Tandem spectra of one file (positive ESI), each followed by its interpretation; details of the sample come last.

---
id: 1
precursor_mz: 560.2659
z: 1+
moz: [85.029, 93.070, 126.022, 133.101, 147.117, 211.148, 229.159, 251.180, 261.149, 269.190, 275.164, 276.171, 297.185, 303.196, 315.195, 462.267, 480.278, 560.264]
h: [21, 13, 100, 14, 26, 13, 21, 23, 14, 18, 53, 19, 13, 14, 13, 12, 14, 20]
Small ions: 147.117 C11H15+, 133.101 C10H13+, 93.070 C7H9+, 85.029 C4H5O2+. Observed at 202 s.

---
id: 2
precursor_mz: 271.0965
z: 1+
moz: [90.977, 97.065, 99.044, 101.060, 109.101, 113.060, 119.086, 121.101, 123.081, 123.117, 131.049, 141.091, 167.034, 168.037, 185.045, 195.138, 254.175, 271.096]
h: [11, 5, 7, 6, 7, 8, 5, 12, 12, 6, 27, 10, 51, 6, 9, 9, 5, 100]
Tentatively 5-hydroxy-7-methoxy-2-phenyl-2,3-dihydrochromen-4-one, COc1cc(O)c2c(c1)OC(c1ccccc1)CC2=O or a related isomer (C16H14O4, [M+H]+). Confidence 0.56. Observed at 224 s.
Assigned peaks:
97.065: C6H9O+ (loss of C10H6O3)
99.044: C5H7O2+ (loss of C11H8O2)
101.060: C5H9O2+ (loss of C11H6O2)
113.060: C6H9O2+ (loss of C10H6O2)
119.086: C9H11+ (loss of C7H4O4)
123.081: C8H11O+ (loss of C8H4O3)
131.049: C9H7O+ (loss of C7H8O3)
167.034: C8H7O4+ (loss of C8H8)
271.096: C16H15O4+ precursor
Candidates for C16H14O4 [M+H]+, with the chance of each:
5-hydroxy-7-methoxy-2-phenyl-2,3-dihydrochromen-4-one, COc1cc(O)c2c(c1)OC(c1ccccc1)CC2=O: 26%
Alpinetin, COc1cc(O)cc2c1C(=O)CC(c1ccccc1)O2: 7%
6-hydroxy-5-methoxy-2-phenyl-2,3-dihydrochromen-4-one, COc1c(O)ccc2c1C(=O)CC(c1ccccc1)O2: 4%
other: 63%

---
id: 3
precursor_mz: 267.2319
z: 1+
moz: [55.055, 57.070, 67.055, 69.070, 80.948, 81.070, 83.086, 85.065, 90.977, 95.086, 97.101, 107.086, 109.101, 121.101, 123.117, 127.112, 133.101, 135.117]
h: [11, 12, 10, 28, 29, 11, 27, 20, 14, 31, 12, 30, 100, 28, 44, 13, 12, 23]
C17H31O2+; most likely C17H30O2 as [M+H]+. No structure assigned. Confidence 0.78. Observed at 285 s.
Assigned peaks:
55.055: C4H7+
57.070: C4H9+
67.055: C5H7+
69.070: C5H9+ (loss of C12H22O2)
81.070: C6H9+ (loss of C11H22O2)
83.086: C6H11+ (loss of C11H20O2)
85.065: C5H9O+ (loss of C12H22O)
95.086: C7H11+ (loss of C10H20O2)
97.101: C7H13+ (loss of C10H18O2)
107.086: C8H11+ (loss of C9H20O2)
109.101: C8H13+ (loss of C9H18O2)
121.101: C9H13+ (loss of C8H18O2)
123.117: C9H15+ (loss of C8H16O2)
127.112: C8H15O+ (loss of C9H16O)
133.101: C10H13+ (loss of C7H18O2)
135.117: C10H15+ (loss of C7H16O2)

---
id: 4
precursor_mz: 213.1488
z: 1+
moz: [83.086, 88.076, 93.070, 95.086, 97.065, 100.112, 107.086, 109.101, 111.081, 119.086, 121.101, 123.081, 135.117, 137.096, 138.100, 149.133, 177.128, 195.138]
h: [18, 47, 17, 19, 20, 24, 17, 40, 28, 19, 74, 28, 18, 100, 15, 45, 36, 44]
C12H21O3+; most likely C12H20O3 as [M+H]+. No structure assigned. Confidence 0.89. Observed at 215 s.
Assigned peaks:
83.086: C6H11+ (loss of C6H10O3)
93.070: C7H9+ (loss of C5H12O3)
95.086: C7H11+ (loss of C5H10O3)
97.065: C6H9O+ (loss of C6H12O2)
107.086: C8H11+ (loss of C4H10O3)
109.101: C8H13+ (loss of C4H8O3)
111.081: C7H11O+ (loss of C5H10O2)
119.086: C9H11+ (loss of C3H10O3)
121.101: C9H13+ (loss of C3H8O3)
123.081: C8H11O+ (loss of C4H10O2)
135.117: C10H15+ (loss of C2H6O3)
137.096: C9H13O+ (loss of C3H8O2)
149.133: C11H17+ (loss of CH2O2 + H2O)
177.128: C12H17O+ (loss of 2 H2O)
195.138: C12H19O2+ (loss of H2O)

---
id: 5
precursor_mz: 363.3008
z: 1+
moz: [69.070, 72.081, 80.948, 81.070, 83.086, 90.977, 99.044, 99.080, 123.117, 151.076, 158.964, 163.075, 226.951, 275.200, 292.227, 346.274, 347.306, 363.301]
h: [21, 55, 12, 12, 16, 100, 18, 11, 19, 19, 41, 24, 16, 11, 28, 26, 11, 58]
Ion formula C22H39N2O2+; adduct and structure open. This ion alone may not settle the call. Confidence 0.91. Observed at 248 s.
Assigned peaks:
69.070: C5H9+
72.081: C4H10N+
81.070: C6H9+
83.086: C6H11+
99.044: C5H7O2+
99.080: C6H11O+
123.117: C9H15+
151.076: C9H11O2+
163.075: C10H11O2+
275.200: C18H27O2+ (loss of C4H12N2)
292.227: C18H30NO2+ (loss of C4H9N)
346.274: C22H36NO2+ (loss of NH3)
363.301: C22H39N2O2+ precursor

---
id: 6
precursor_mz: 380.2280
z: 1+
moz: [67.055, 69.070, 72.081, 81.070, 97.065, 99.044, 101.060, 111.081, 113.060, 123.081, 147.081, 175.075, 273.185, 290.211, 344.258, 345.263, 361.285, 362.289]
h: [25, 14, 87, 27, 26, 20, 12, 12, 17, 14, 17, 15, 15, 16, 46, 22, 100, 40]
Ion formula C17H34NO8+; adduct and structure open. A better scan would help confirm this. Confidence 0.95. Observed at 234 s.
Assigned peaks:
67.055: C5H7+
69.070: C5H9+
81.070: C6H9+
97.065: C6H9O+
99.044: C5H7O2+
101.060: C5H9O2+
111.081: C7H11O+
113.060: C6H9O2+
123.081: C8H11O+
147.081: C10H11O+
175.075: C11H11O2+

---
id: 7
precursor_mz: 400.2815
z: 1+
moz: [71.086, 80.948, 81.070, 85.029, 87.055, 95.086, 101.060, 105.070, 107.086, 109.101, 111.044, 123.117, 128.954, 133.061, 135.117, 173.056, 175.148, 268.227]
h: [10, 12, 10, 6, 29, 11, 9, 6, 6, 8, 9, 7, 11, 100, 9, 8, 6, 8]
Tentatively CCCCCCCCCCCCCC(=O)NCC(=O)NC(CC(N)=O)C(=O)O or a related isomer (C20H37N3O5, [M+H]+). Likely class: Carboxylic acids and derivatives. Confidence 0.52. Observed at 297 s.
Assigned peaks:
71.086: C5H11+
81.070: C6H9+
85.029: C4H5O2+
87.055: C3H7N2O+
95.086: C7H11+
101.060: C5H9O2+
105.070: C8H9+
107.086: C8H11+
109.101: C8H13+
111.044: C6H7O2+
123.117: C9H15+
133.061: C4H9N2O3+
135.117: C10H15+
173.056: C6H9N2O4+
175.148: C13H19+
268.227: C16H30NO2+ (loss of C4H8N2O3)
Candidates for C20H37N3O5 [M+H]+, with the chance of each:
CCCCCCCCCCCCCC(=O)NCC(=O)NC(CC(N)=O)C(=O)O: 44%
CCCCCCCCCCCCCC(=O)NC(CC(N)=O)C(=O)NCC(=O)O (in silico): 6%
other: 50%

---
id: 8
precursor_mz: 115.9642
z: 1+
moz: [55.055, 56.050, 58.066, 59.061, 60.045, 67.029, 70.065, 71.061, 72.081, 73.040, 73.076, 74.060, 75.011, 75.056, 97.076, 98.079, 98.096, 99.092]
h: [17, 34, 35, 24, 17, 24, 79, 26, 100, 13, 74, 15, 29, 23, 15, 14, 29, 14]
No confident match or formula. Observed at 480 s.

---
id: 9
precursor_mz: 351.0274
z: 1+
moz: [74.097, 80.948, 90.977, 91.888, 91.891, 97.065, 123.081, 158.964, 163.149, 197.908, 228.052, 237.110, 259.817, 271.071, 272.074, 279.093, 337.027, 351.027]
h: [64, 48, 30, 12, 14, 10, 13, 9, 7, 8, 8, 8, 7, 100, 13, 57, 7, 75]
Neutral losses: SO3 to 271.071. Small ions: 123.081 C8H11O+, 97.065 C6H9O+, 74.097 C4H12N+. Observed at 252 s.

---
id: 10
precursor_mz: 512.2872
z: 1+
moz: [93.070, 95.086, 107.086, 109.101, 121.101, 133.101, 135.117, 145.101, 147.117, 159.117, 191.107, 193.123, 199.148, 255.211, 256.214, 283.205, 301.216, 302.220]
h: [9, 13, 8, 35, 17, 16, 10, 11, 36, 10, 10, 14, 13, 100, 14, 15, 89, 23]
Small ions: 159.117 C12H15+, 147.117 C11H15+, 145.101 C11H13+, 135.117 C10H15+, 133.101 C10H13+, 121.101 C9H13+, 109.101 C8H13+, 107.086 C8H11+, 95.086 C7H11+, 93.070 C7H9+. Observed at 264 s.

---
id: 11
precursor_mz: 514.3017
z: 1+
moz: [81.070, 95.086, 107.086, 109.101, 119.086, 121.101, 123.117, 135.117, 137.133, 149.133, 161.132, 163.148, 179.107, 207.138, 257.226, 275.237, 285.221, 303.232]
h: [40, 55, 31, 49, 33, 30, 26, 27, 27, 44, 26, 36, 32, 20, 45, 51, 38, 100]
C26H44NO9+; most likely C26H40O9 as [M+NH4]+. No structure assigned. Confidence 0.75. Observed at 288 s.
Assigned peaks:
81.070: C6H9+
95.086: C7H11+
107.086: C8H11+
109.101: C8H13+
119.086: C9H11+
121.101: C9H13+
123.117: C9H15+
135.117: C10H15+
137.133: C10H17+
149.133: C11H17+
161.132: C12H17+
163.148: C12H19+
179.107: C11H15O2+
207.138: C13H19O2+
257.226: C19H29+
275.237: C19H31O+
285.221: C20H29O+
303.232: C20H31O2+

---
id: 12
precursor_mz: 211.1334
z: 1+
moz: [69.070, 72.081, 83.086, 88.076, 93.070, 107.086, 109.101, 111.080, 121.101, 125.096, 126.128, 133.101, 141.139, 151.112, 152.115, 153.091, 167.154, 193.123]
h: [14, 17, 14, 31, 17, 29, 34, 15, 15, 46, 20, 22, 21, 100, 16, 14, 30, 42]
C12H19O3+; most likely C12H18O3 as [M+H]+. No structure assigned. Confidence 0.84. Observed at 197 s.
Assigned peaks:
69.070: C5H9+ (loss of C7H10O3)
83.086: C6H11+ (loss of C6H8O3)
93.070: C7H9+ (loss of C5H10O3)
107.086: C8H11+ (loss of C4H8O3)
109.101: C8H13+ (loss of C4H6O3)
111.080: C7H11O+ (loss of C5H8O2)
121.101: C9H13+ (loss of C3H6O3)
125.096: C8H13O+ (loss of C4H6O2)
133.101: C10H13+ (loss of C2H6O3)
151.112: C10H15O+ (loss of C2H4O2)
153.091: C9H13O2+ (loss of C3H6O)
193.123: C12H17O2+ (loss of H2O)

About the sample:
Species: Mus musculus
Mass spectrometer: Q Exactive
Preparation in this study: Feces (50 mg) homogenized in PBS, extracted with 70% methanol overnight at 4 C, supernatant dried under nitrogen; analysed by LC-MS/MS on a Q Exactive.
Material: feces
Treatment: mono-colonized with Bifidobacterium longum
Project: Mono-Colonized GF Reporter Mice
MassIVE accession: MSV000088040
